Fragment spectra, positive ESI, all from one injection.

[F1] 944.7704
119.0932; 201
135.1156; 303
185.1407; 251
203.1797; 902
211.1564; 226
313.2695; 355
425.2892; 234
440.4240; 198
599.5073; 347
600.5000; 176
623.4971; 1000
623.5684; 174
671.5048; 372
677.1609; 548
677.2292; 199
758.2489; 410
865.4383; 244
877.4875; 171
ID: The ion is C61H102NO6+. Observed at 9.8 min.

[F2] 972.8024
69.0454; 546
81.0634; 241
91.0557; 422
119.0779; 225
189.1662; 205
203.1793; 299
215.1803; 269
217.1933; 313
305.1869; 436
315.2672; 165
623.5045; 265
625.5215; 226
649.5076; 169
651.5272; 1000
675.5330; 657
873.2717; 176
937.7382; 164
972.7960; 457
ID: The ion is C63H106NO6+. Observed at 9.9 min.

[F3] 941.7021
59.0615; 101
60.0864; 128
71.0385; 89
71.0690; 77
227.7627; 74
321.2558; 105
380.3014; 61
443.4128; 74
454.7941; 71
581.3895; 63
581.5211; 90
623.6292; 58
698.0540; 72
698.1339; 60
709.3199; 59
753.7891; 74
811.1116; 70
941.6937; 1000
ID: Best ion formula, uncertain: C59H98KO6+. Another ion of the same compound would help confirm this. Observed at 9.9 min.

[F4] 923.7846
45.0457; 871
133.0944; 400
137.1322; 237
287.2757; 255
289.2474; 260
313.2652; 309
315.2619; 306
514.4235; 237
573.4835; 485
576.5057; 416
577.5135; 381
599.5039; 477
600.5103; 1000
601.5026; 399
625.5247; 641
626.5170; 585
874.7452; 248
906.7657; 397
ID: Unknown. Observed at 9.9 min.

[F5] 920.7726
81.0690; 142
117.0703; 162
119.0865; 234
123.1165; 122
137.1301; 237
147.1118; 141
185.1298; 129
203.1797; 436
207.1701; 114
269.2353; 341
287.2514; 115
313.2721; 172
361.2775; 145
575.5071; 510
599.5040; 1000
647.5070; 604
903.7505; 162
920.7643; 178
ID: The ion is C59H102NO6+. Observed at 9.9 min.

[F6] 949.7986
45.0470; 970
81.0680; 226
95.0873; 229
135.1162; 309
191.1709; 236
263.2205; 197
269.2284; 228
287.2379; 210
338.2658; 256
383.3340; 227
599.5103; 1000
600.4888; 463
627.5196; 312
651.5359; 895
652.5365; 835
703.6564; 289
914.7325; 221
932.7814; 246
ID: No confident match or formula. Observed at 10.0 min.

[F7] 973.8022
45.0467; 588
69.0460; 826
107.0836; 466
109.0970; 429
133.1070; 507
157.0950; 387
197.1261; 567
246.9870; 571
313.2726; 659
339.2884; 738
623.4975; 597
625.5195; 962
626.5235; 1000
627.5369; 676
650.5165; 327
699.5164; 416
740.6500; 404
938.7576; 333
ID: Best ion formula, uncertain: C63H106NO6+. The selected precursor is its M+1 isotope peak. Observed at 10.0 min.

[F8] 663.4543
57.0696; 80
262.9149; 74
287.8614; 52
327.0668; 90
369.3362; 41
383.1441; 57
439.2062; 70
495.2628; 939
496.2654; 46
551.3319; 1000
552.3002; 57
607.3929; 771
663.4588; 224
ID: The ion is C42H64O4P+. This scan alone may not settle the call. Observed at 10.1 min.

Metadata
Source: Rattus norvegicus
Material: plasma
Method: lipidomics CSH MS/MS positive
Group: pooled sample per diet group
Treatment: whole grain waxy flour control
Project: Metabolomics Workbench ST000343 - GNPS - Modification of metabolites by gut microbiota in response to diet
Accession: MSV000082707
